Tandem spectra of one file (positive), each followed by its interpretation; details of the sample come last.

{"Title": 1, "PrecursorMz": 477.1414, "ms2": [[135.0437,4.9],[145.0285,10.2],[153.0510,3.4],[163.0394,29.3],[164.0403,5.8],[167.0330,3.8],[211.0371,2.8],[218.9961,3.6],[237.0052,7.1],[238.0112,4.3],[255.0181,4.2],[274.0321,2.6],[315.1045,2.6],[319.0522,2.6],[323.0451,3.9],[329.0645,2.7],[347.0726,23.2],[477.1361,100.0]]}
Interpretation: Ion formula probably C21H26NaO11+. Another ion of the same compound would help confirm this. RT 5.2 min.
Assigned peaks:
- m/z 477.1361 C21H26NaO11+ (precursor)
- m/z 347.0726 C15H16NaO8+
- m/z 315.1045 C12H20NaO8+
- m/z 238.0112 C10H6O7+•
- m/z 211.0371 C11H8NaO3+
- m/z 167.0330 C8H7O4+
- m/z 163.0394 C9H7O3+
- m/z 145.0285 C9H5O2+
- m/z 135.0437 C8H7O2+

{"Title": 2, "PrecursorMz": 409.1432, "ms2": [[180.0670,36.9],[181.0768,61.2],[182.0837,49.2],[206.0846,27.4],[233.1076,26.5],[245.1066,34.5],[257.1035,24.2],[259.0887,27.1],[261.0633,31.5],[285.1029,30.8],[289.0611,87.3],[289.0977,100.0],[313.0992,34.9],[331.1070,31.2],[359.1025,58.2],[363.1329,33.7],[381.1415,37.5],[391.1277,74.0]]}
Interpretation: Reads as metal adduct ion. RT 5.2 min.

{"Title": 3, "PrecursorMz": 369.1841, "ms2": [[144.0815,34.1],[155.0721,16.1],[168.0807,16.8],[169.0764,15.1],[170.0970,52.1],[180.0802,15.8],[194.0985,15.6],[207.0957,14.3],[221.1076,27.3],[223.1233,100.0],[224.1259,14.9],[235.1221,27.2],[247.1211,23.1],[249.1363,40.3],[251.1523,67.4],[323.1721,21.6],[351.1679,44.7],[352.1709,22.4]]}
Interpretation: Ion formula probably C21H25N2O4+. RT 5.3 min.
Assigned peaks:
- m/z 251.1523 C14H21NO3+•
- m/z 249.1363 C14H19NO3+•
- m/z 247.1211 C14H17NO3+•
- m/z 235.1221 C16H15N2+
- m/z 223.1233 C15H15N2+
- m/z 221.1076 C15H13N2+
- m/z 180.0802 C13H10N+
- m/z 170.0970 C12H12N+
- m/z 169.0764 C11H9N2+
- m/z 168.0807 C12H10N+
- m/z 155.0721 C11H9N+•

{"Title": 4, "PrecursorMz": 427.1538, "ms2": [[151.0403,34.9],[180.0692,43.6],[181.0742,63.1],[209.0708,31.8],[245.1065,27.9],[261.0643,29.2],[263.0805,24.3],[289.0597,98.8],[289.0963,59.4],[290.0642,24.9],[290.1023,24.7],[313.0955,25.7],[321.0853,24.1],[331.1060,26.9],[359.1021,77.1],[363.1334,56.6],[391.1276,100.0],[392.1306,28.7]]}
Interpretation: Reads as metal adduct ion. RT 5.4 min.

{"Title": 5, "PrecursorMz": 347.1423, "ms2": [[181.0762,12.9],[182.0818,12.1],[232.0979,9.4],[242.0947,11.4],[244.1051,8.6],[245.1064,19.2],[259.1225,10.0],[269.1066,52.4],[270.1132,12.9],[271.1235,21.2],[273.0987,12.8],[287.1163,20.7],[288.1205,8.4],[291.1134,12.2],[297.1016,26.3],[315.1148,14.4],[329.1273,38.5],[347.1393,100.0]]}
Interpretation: Ion formula probably C21H19N2O3+. RT 5.4 min.
Assigned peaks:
- m/z 347.1393 C21H19N2O3+ (precursor)
- m/z 329.1273 C21H17N2O2+ loss of H2O
- m/z 297.1016 C20H13N2O+ loss of CH6O2
- m/z 291.1134 C18H15N2O2+ loss of C3H4O
- m/z 271.1235 C19H15N2+ loss of C2H4O3
- m/z 270.1132 C16H16NO3+ loss of C5H3N
- m/z 269.1066 C19H13N2+ loss of C2H6O3
- m/z 259.1225 C18H15N2+ loss of C3H4O3
- m/z 245.1064 C17H13N2+
- m/z 242.0947 C15H14O3+•
- m/z 182.0818 C9H12NO3+
- m/z 181.0762 C12H9N2+

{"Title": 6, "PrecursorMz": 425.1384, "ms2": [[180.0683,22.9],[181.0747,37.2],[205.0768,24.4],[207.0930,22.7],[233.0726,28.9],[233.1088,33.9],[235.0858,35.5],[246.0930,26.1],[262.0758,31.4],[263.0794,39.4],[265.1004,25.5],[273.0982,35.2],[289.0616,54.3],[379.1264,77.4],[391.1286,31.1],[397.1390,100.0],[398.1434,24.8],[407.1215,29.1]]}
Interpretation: Likely calcium adduct ion: CaC18H29N2O5S+. RT 5.4 min.

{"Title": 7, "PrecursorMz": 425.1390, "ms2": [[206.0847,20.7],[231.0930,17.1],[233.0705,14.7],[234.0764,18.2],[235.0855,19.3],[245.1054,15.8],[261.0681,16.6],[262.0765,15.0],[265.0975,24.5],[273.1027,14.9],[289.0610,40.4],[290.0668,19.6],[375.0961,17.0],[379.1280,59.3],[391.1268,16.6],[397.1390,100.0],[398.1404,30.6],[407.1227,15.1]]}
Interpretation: Likely calcium adduct ion: CaC18H29N2O5S+. RT 5.5 min.

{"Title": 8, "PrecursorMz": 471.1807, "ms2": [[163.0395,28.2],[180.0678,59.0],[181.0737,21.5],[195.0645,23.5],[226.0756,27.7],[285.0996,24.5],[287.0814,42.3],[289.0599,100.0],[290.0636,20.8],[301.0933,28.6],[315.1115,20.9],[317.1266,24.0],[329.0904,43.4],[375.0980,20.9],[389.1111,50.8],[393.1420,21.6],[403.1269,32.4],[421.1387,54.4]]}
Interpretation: Reads as metal adduct ion. RT 5.8 min.

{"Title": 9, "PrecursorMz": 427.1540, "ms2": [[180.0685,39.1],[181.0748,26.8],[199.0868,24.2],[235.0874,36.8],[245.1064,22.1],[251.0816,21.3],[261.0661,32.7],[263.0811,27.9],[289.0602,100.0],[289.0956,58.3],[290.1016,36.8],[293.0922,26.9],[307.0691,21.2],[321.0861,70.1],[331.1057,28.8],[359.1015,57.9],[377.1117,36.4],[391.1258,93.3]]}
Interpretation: Reads as metal adduct ion. RT 5.8 min.

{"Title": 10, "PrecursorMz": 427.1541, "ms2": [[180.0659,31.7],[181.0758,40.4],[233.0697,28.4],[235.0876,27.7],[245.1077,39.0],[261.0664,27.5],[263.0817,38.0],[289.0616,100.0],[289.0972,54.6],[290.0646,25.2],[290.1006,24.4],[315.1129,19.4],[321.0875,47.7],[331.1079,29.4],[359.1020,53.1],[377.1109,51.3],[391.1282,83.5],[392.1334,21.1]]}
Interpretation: Reads as metal adduct ion. RT 5.9 min.

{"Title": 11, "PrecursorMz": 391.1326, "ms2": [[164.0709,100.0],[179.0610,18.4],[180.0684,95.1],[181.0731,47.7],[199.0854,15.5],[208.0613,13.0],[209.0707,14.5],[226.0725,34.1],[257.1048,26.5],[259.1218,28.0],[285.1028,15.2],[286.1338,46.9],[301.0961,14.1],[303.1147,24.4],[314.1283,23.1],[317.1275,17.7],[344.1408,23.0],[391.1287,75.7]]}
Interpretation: Likely formula C22H18N2O5 ([M+H]+, ion C22H19N2O5+). A better scan would help confirm this. RT 6.0 min.
Assigned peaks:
- m/z 391.1287 C22H19N2O5+ (precursor)
- m/z 317.1275 C20H17N2O2+ loss of C2H2O3
- m/z 301.0961 C19H13N2O2+ loss of C3H6O3
- m/z 285.1028 C19H13N2O+
- m/z 257.1048 C15H15NO3+•
- m/z 209.0707 C13H9N2O+
- m/z 208.0613 C10H10NO4+
- m/z 181.0731 C9H11NO3+•
- m/z 180.0684 C12H8N2+•
- m/z 179.0610 C12H7N2+
- m/z 164.0709 C9H10NO2+

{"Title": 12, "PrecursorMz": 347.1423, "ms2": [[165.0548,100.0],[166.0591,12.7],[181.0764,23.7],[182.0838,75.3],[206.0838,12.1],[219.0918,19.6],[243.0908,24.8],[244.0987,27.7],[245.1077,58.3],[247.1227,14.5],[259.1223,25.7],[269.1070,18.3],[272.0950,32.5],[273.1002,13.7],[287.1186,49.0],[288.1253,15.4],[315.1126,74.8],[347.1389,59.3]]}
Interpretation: Ion formula probably C21H19N2O3+. Possibly formed in the source. RT 6.0 min.
Assigned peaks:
- m/z 347.1389 C21H19N2O3+ (precursor)
- m/z 315.1126 C20H15N2O2+ loss of CH4O
- m/z 288.1253 C19H16N2O+•
- m/z 287.1186 C19H15N2O+ loss of C2H4O2
- m/z 272.0950 C18H12N2O+•
- m/z 269.1070 C19H13N2+ loss of C2H6O3
- m/z 259.1223 C18H15N2+ loss of C3H4O3
- m/z 247.1227 C17H15N2+
- m/z 245.1077 C17H13N2+
- m/z 244.0987 C17H12N2+•
- m/z 243.0908 C17H11N2+
- m/z 219.0918 C15H11N2+
- m/z 206.0838 C14H10N2+•
- m/z 182.0838 C12H10N2+•
- m/z 181.0764 C12H9N2+
- m/z 165.0548 C9H9O3+

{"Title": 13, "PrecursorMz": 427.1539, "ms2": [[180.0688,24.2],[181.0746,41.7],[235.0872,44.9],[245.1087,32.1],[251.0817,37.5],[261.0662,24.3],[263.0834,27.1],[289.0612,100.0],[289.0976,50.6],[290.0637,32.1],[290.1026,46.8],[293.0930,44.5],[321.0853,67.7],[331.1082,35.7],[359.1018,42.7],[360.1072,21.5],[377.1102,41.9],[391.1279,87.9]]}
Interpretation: Reads as metal adduct ion. RT 6.0 min.

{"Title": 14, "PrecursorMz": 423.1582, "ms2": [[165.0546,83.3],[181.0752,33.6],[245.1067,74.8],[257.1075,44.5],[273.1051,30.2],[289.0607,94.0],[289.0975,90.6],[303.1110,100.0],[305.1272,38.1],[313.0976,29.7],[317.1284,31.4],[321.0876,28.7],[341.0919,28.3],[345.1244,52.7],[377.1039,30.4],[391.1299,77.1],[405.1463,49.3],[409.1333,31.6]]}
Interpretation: Ion formula probably C23H23N2O6+. RT 6.1 min.
Assigned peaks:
- m/z 391.1299 C22H19N2O5+ loss of CH4O
- m/z 345.1244 C21H17N2O3+ loss of C2H6O3
- m/z 341.0919 C21H13N2O3+ loss of C2H10O3
- m/z 321.0876 C18H13N2O4+
- m/z 317.1284 C20H17N2O2+
- m/z 313.0976 C20H13N2O2+
- m/z 303.1110 C16H17NO5+•
- m/z 289.0975 C18H13N2O2+
- m/z 289.0607 C17H9N2O3+
- m/z 257.1075 C18H13N2+
- m/z 245.1067 C17H13N2+
- m/z 181.0752 C12H9N2+
- m/z 165.0546 C9H9O3+

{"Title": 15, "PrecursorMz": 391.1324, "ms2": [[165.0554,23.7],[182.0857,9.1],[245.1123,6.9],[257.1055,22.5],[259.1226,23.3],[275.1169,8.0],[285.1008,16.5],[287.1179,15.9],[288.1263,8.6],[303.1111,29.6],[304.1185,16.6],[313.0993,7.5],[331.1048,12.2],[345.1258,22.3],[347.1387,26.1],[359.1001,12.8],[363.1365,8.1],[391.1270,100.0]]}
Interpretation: Likely formula C22H18N2O5 ([M+H]+, ion C22H19N2O5+). RT 6.1 min.

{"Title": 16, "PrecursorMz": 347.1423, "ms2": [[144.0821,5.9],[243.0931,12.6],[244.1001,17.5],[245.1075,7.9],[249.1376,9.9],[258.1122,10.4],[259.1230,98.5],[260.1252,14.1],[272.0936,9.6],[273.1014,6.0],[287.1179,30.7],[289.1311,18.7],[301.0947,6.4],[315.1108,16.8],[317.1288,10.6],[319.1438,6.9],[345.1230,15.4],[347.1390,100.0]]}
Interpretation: Likely formula C21H18N2O3 ([M+H]+, ion C21H19N2O3+). RT 6.2 min.
Assigned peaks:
- m/z 347.1390 C21H19N2O3+ (precursor)
- m/z 319.1438 C20H19N2O2+ loss of CO
- m/z 317.1288 C20H17N2O2+ loss of CH2O
- m/z 287.1179 C19H15N2O+ loss of C2H4O2
- m/z 273.1014 C18H13N2O+ loss of C3H6O2
- m/z 259.1230 C18H15N2+ loss of C3H4O3
- m/z 258.1122 C15H16NO3+ loss of C6H3N
- m/z 245.1075 C17H13N2+
- m/z 244.1001 C17H12N2+•

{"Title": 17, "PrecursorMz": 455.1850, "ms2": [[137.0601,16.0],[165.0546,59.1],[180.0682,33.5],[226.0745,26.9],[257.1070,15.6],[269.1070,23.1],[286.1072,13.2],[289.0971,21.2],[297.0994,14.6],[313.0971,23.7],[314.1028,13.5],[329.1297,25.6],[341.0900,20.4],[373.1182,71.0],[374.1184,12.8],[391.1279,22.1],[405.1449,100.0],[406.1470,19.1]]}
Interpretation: Likely calcium adduct ion: CaC14H36N2O10Na+. RT 6.2 min.

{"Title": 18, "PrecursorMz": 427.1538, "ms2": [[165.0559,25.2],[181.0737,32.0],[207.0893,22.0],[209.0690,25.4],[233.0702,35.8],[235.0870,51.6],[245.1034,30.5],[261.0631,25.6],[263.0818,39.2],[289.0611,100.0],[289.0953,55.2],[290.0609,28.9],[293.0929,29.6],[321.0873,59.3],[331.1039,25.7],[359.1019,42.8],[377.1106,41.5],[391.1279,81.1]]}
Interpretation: Reads as metal adduct ion. RT 6.3 min.

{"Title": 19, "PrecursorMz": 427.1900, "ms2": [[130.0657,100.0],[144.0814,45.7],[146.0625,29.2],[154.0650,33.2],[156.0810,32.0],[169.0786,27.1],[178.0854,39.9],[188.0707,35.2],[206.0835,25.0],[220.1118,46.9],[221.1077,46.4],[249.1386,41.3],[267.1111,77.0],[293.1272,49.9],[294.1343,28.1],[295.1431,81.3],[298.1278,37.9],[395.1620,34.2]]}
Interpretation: Likely calcium adduct ion: CaC16H36N2O6Cl+. RT 7.7 min.

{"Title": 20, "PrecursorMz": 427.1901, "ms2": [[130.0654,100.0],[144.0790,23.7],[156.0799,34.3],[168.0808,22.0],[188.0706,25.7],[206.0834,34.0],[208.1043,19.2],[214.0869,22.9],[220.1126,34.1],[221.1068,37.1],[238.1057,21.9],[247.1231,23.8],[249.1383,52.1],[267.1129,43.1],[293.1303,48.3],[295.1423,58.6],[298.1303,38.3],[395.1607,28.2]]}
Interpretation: Likely calcium adduct ion: CaC16H36N2O6Cl+. RT 7.8 min.

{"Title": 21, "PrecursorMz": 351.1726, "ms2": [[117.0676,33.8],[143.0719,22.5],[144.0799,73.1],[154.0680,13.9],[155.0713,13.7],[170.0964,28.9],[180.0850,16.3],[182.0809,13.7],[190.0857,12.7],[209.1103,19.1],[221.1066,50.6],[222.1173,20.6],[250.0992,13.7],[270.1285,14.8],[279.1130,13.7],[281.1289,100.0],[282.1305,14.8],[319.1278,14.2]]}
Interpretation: [M+H]+ of C21H22N2O3; a weak lead is vallesiachotamine, CC=C(C=O)C1CC2c3[nH]c4ccccc4c3CCN2C=C1C(=O)OC or something close to it. A better scan would help confirm this. RT 8.0 min.
Assigned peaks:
- m/z 281.1289 C17H17N2O2+ loss of C4H6O
- m/z 279.1130 C17H15N2O2+ loss of C4H8O
- m/z 270.1285 C20H16N+ loss of CH7NO3
- m/z 250.0992 C17H14O2+•
- m/z 221.1066 C15H13N2+
- m/z 190.0857 C11H12NO2+
- m/z 182.0809 C9H12NO3+
- m/z 170.0964 C12H12N+
Chance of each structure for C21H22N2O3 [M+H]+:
- vallesiachotamine, CC=C(C=O)C1CC2c3[nH]c4ccccc4c3CCN2C=C1C(=O)OC (31%)
- 19-epi-Cathenamine, COC(=O)C1=COC(C)C2=CN3CCc4c([nH]c5ccccc45)C3CC12 (10%)
- something else (59%)

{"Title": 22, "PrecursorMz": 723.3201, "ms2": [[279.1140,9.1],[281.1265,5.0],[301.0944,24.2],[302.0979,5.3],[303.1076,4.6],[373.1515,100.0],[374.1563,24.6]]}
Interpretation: Ion formula probably C42H44N4NaO6+. Another ion of the same compound would help confirm this. RT 8.1 min.
Assigned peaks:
- m/z 301.0944 C17H14N2NaO2+
- m/z 281.1265 C15H18N2NaO2+

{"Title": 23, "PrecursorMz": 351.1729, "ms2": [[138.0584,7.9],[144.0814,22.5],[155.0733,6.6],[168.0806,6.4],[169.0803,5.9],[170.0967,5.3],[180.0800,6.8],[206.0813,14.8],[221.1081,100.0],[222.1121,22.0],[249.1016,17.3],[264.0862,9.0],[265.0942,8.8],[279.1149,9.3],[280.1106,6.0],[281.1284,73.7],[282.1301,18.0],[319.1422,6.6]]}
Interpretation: Ion formula probably C21H23N2O3+. A better scan would help confirm this. RT 8.3 min.
Assigned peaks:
- m/z 281.1284 C17H17N2O2+ loss of C4H6O
- m/z 249.1016 C16H13N2O+
- m/z 221.1081 C15H13N2+
- m/z 206.0813 C11H12NO3+
- m/z 180.0800 C13H10N+
- m/z 170.0967 C12H12N+
- m/z 168.0806 C12H10N+
Chance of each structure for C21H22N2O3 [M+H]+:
- vallesiachotamine, CC=C(C=O)C1CC2c3[nH]c4ccccc4c3CCN2C=C1C(=O)OC (17%)
- 19-epi-Cathenamine, COC(=O)C1=COC(C)C2=CN3CCc4c([nH]c5ccccc45)C3CC12 (3%)
- something else (80%)

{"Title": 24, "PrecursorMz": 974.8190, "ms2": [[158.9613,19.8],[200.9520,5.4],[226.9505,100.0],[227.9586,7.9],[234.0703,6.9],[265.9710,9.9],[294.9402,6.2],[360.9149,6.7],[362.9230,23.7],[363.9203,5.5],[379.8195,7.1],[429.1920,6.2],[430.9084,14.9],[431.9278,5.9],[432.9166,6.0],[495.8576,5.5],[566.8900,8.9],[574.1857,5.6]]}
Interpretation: Ion formula probably C63H108NO6+. Some main peaks are unassigned, so the spectrum may be mixed. RT 12.7 min.

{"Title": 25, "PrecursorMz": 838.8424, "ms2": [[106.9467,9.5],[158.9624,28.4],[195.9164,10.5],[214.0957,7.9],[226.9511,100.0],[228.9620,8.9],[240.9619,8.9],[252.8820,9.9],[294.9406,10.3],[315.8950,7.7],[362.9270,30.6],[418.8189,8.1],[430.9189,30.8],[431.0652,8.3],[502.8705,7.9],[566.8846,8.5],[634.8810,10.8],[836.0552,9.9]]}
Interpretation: Likely salt cluster ion: C12H8O20F6Na11+. A better scan would help confirm this. RT 12.8 min.

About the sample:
Species: Psychotria acuminata
Mass spectrometer: impact
Preparation in this study: Plant extracts analysed at 10x, 20x or 100x dilution by LC-MS/MS on a Bruker impact QTOF.
Sample: material: plant extract; dose: 10x dilution
Project: Psychotria Plant Extracts
